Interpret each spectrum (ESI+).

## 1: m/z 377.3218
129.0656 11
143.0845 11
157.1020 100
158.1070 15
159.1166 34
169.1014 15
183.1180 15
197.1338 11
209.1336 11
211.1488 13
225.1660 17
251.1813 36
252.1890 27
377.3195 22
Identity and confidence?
Tentative composition C28H41+. RT 618 s.
Assigned peaks: m/z 157.1020 C12H13+ | m/z 159.1166 C12H15+ | m/z 169.1014 C13H13+ | m/z 183.1180 C14H15+ | m/z 197.1338 C15H17+ | m/z 209.1336 C16H17+ | m/z 211.1488 C16H19+ | m/z 251.1813 C19H23+ | m/z 252.1890 C19H24+• | m/z 377.3195 C28H41+ precursor

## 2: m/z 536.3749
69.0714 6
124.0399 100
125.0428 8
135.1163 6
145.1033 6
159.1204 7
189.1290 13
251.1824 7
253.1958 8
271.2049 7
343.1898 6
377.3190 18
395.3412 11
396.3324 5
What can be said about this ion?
By mass alone: 124.0399 C6H6NO2+. RT 593 s.

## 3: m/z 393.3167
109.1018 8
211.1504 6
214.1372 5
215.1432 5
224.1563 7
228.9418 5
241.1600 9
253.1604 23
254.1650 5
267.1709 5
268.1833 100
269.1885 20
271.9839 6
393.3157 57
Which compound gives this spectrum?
Tentative composition C28H41O+. Possibly formed in the source. RT 626 s.
Assigned peaks: m/z 109.1018 C8H13+ | m/z 215.1432 C15H19O+ | m/z 241.1600 C17H21O+ | m/z 253.1604 C18H21O+ | m/z 268.1833 C19H24O+• | m/z 393.3157 C28H41O+ precursor

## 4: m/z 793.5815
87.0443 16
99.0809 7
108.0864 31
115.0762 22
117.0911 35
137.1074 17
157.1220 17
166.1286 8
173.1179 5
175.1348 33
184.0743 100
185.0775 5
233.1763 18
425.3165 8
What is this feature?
By mass alone: 137.1074 C8H13N2+, 115.0762 C6H11O2+, 99.0809 C6H11O+, 87.0443 C4H7O2+. RT 618 s.

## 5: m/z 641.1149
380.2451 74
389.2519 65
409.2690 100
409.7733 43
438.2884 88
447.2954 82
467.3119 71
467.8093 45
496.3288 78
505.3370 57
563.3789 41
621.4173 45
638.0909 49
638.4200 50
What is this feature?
No annotation. RT 681 s.

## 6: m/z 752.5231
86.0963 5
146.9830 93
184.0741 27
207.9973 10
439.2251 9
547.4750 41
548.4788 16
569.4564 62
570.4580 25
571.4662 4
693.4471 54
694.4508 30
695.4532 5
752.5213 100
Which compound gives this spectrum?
Ion C40H76NNaO8P+, likely [M+Na]+ of C40H76NO8P; structure open. RT 679 s.
Assigned peaks: m/z 86.0963 C5H12N+ | m/z 146.9830 C2H5NaO4P+ | m/z 439.2251 C21H37NaO6P+ | m/z 547.4750 C35H63O4+ | m/z 693.4471 C37H67NaO8P+ (loss of C3H9N) | m/z 752.5213 C40H76NNaO8P+ precursor

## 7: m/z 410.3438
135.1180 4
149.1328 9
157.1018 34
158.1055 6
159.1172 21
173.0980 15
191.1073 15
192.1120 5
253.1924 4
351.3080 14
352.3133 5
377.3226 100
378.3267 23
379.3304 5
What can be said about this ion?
Candidate ion formulas, none certain: C28H44NO+ (score 0.66, explains 53%). The first would be C28H43NO as [M+H]+. If C28H44NO+: fragments: 159.1172 C12H15+, 157.1018 C12H13+, 149.1328 C11H17+, 135.1180 C10H15+. RT 597 s.

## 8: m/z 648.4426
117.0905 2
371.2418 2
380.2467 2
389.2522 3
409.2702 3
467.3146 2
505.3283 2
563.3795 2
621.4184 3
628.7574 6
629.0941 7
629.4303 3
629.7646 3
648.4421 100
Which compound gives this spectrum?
Tentative composition C39H63NNaO3S+. A better scan would help confirm this. RT 677 s.

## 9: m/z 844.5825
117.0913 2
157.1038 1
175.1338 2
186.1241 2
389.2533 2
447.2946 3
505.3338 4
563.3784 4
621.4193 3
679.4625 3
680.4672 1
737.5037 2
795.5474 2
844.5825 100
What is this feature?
Tentative composition C47H84NNaO8P+. Another ion of the same compound would help confirm this. RT 633 s.
Assigned peaks: m/z 117.0913 C6H13O2+ | m/z 175.1338 C9H19O3+ | m/z 505.3338 C29H48NO4P+• | m/z 621.4193 C35H60NO6P+• | m/z 679.4625 C38H66NO7P+• | m/z 737.5037 C41H72NO8P+• | m/z 844.5825 C47H84NNaO8P+ precursor

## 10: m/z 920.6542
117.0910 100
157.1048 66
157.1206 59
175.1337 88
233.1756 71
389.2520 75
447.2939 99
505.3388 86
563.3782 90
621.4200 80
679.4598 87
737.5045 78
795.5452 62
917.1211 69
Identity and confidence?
No annotation. RT 670 s.

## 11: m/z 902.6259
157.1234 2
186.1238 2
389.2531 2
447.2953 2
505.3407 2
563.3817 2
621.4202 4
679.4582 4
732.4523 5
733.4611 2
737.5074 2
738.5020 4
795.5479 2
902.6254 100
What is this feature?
By mass alone: 157.1234 C9H17O2+. RT 652 s.

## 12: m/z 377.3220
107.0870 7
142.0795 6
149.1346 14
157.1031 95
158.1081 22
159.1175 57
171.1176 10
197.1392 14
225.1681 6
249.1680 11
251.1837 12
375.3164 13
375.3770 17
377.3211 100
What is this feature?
The ion is C28H41+. Another ion of the same compound would help confirm this. RT 555 s.

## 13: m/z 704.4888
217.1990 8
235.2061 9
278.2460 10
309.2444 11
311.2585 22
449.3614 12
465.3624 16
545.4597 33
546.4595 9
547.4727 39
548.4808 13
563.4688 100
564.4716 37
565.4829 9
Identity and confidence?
Probably PE 32:2;O, C37H70NO9P, as [M+H]+. RT 557 s.
Assigned peaks: m/z 235.2061 C16H27O+ | m/z 309.2444 C19H33O3+ | m/z 311.2585 C19H35O3+ | m/z 545.4597 C35H61O4+ | m/z 547.4727 C35H63O4+ | m/z 548.4808 C31H67NO4P+ | m/z 563.4688 C35H63O5+ | m/z 565.4829 C35H65O5+

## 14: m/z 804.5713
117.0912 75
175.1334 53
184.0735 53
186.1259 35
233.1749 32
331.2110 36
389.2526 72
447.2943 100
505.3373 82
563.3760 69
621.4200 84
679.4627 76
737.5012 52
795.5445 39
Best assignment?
No annotation. RT 617 s.

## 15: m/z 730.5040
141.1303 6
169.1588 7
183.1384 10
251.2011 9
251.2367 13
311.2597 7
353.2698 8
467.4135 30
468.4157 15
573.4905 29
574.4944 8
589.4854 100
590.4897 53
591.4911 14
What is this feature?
Probably PE 34:3;O, C39H72NO9P, as [M+H]+. RT 570 s.
Assigned peaks: m/z 169.1588 C11H21O+ | m/z 183.1384 C11H19O2+ | m/z 251.2011 C16H27O2+ | m/z 251.2367 C17H31O+ | m/z 311.2597 C19H35O3+ | m/z 353.2698 C21H37O4+ | m/z 573.4905 C37H65O4+ | m/z 589.4854 C37H65O5+ | m/z 590.4897 C33H69NO5P+

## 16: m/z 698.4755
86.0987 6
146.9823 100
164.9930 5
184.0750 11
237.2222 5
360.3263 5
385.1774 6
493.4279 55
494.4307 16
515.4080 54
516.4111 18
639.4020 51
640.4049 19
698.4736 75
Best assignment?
Ion C36H70NNaO8P+, likely [M+Na]+ of C36H70NO8P; structure open. Likely class: Glycerophospholipids. RT 586 s.
Assigned peaks: m/z 146.9823 C2H5NaO4P+ | m/z 164.9930 C2H7NaO5P+ | m/z 184.0750 C5H15NO4P+ | m/z 237.2222 C16H29O+ | m/z 385.1774 C17H31NaO6P+ | m/z 493.4279 C31H57O4+ | m/z 515.4080 C31H56NaO4+ | m/z 639.4020 C33H61NaO8P+ (loss of C3H9N) | m/z 698.4736 C36H70NNaO8P+ precursor

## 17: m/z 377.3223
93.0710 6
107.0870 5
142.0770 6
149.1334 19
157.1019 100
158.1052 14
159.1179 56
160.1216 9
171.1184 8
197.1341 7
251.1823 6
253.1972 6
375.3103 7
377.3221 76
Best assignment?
Tentative composition C28H41+. RT 558 s.
Assigned peaks: m/z 93.0710 C7H9+ | m/z 149.1334 C11H17+ | m/z 157.1019 C12H13+ | m/z 159.1179 C12H15+ | m/z 171.1184 C13H15+ | m/z 197.1341 C15H17+ | m/z 253.1972 C19H25+ | m/z 377.3221 C28H41+ precursor

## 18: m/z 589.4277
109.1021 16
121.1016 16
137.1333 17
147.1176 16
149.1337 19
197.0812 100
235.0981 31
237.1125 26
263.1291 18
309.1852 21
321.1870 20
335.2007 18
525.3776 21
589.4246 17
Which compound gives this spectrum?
Tentative composition C39H57O4+. RT 633 s.
Assigned peaks: m/z 109.1021 C8H13+ | m/z 121.1016 C9H13+ | m/z 137.1333 C10H17+ | m/z 147.1176 C11H15+ | m/z 149.1337 C11H17+ | m/z 197.0812 C10H13O4+ | m/z 235.0981 C13H15O4+ | m/z 237.1125 C13H17O4+ | m/z 263.1291 C15H19O4+ | m/z 309.1852 C21H25O2+ | m/z 321.1870 C22H25O2+ | m/z 335.2007 C23H27O2+ | m/z 589.4246 C39H57O4+ precursor

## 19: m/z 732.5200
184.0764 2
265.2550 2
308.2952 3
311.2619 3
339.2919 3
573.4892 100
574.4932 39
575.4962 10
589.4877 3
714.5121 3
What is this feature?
Tentative composition C39H75NO9P+. RT 562 s.
Assigned peaks: m/z 573.4892 C37H65O4+

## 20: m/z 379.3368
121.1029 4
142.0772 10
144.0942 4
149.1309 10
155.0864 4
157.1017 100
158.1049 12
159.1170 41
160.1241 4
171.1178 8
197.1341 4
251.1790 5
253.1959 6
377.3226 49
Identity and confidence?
Ion C28H43+, likely [M+H-2H2O]+ of C28H46O2; structure open. RT 580 s.
Assigned peaks: m/z 157.1017 C12H13+ | m/z 159.1170 C12H15+ | m/z 171.1178 C13H15+ | m/z 197.1341 C15H17+ | m/z 251.1790 C19H23+ | m/z 253.1959 C19H25+

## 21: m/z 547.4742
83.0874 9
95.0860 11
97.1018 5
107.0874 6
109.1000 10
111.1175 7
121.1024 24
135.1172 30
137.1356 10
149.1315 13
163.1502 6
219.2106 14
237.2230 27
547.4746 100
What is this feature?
Tentative composition C35H63O4+. Likely class: Glycerolipids. RT 625 s.
Assigned peaks: m/z 95.0860 C7H11+ | m/z 97.1018 C7H13+ | m/z 111.1175 C8H15+ | m/z 121.1024 C9H13+ | m/z 135.1172 C10H15+ | m/z 219.2106 C16H27+ | m/z 237.2230 C16H29O+ | m/z 547.4746 C35H63O4+ precursor

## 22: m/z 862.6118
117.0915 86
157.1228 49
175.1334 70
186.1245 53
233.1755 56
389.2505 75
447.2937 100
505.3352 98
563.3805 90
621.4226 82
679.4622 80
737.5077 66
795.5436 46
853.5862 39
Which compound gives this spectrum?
By mass alone: 117.0915 C6H13O2+. RT 640 s.

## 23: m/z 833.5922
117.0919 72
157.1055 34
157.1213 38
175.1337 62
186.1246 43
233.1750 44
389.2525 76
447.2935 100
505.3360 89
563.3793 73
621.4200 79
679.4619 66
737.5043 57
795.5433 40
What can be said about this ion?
Tentatively the lipid PC 40:7 (C48H82NO8P, [M+H]+). What was isolated is the M+1 isotope of that ion. RT 631 s.

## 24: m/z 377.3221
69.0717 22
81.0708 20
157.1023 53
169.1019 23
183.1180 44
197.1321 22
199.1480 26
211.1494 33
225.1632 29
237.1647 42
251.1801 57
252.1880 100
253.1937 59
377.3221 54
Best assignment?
Tentative composition C28H41+. RT 622 s.
Assigned peaks: m/z 81.0708 C6H9+ | m/z 157.1023 C12H13+ | m/z 169.1019 C13H13+ | m/z 183.1180 C14H15+ | m/z 197.1321 C15H17+ | m/z 199.1480 C15H19+ | m/z 211.1494 C16H19+ | m/z 237.1647 C18H21+ | m/z 251.1801 C19H23+ | m/z 252.1880 C19H24+• | m/z 377.3221 C28H41+ precursor
Possible structures (probability): CC(C)C(C)C=CC(C)C1CC=C2C3=C(CCC21C)C1(C)CCC(O)CC1=CC3 as [M+H-H2O]+: 8% | CC(C)C(C)C=CC(C)C1CCC2C3=CC=C4C=CCCC4(C)C3=CCC21C as [M+H]+: 7% | none of these: 85%

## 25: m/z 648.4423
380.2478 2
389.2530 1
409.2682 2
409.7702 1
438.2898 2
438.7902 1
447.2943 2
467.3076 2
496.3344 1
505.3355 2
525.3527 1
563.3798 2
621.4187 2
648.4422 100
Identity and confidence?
Tentative composition C39H63NNaO3S+. A better scan would help confirm this. RT 680 s.
Assigned peaks: m/z 389.2530 C24H37O2S+ | m/z 409.2682 C23H39NO3S+• | m/z 496.3344 C30H49NaO2S+• | m/z 505.3355 C31H48NNaOS+• | m/z 621.4187 C37H60NNaO3S+• | m/z 648.4422 C39H63NNaO3S+ precursor

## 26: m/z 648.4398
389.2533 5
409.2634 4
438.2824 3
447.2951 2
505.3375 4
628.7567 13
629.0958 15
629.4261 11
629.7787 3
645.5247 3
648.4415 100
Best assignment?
Tentative composition C39H63NNaO3S+. A better scan would help confirm this. RT 676 s.

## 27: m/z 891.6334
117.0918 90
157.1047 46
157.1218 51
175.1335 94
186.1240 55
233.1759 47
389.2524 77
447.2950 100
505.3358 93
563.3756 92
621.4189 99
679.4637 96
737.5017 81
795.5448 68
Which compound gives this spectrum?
Reads as siloxane background ion. A better scan would help confirm this. RT 658 s.

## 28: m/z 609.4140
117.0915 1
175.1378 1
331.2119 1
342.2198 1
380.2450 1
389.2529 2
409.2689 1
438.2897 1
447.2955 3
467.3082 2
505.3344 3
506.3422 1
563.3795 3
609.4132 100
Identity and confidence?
Tentative composition C36H58NaO6+. Another ion of the same compound would help confirm this. RT 654 s.

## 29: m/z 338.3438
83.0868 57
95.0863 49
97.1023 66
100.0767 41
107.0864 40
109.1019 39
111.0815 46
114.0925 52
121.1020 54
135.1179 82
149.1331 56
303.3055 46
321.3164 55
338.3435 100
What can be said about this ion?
Ion C22H44NO+, likely [M+H]+ of C22H43NO; structure open. RT 584 s.
Assigned peaks: m/z 83.0868 C6H11+ | m/z 95.0863 C7H11+ | m/z 97.1023 C7H13+ | m/z 100.0767 C5H10NO+ | m/z 107.0864 C8H11+ | m/z 109.1019 C8H13+ | m/z 111.0815 C7H11O+ | m/z 114.0925 C6H12NO+ | m/z 121.1020 C9H13+ | m/z 135.1179 C10H15+ | m/z 149.1331 C11H17+ | m/z 303.3055 C22H39+ (loss of H2O + NH3) | m/z 321.3164 C22H41O+ (loss of NH3) | m/z 338.3435 C22H44NO+ precursor

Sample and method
Source given for the study: food metagenome
Instrument: maXis
Preparation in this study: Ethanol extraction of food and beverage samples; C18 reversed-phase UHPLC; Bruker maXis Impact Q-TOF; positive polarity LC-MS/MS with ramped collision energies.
Sample: extract: ethanol; material: food and beverage; method: C18 RP-UHPLC, Bruker maXis Impact Q-TOF, positive mode LC-MS/MS
Dataset: Global Foodomics dataset 3500
